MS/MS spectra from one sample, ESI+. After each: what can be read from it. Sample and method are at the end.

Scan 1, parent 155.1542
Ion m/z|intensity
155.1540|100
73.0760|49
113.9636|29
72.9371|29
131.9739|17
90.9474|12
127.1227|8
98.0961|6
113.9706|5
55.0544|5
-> Tentative composition C9H19N2+. This spectrum alone may not be enough to confirm it. Eluted at 209 s.

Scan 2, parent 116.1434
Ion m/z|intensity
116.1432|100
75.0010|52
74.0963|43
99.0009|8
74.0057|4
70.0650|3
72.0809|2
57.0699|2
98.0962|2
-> Likely formula C7H17N ([M+H]+, ion C7H18N+). Eluted at 236 s.

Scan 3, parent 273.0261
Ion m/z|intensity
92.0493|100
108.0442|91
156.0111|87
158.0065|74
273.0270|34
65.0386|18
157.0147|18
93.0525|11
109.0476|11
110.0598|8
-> Fragments with one fitting formula: 110.0598 C6H8NO+, 108.0442 C6H6NO+, 92.0493 C6H6N+, 65.0386 C5H5+. Eluted at 236 s.

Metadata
Acquired on: Q Exactive
Run details: run type: pooled QC
Data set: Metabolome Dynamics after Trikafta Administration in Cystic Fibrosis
Tags: Cystic fibrosis, TRIKAFTA
Repository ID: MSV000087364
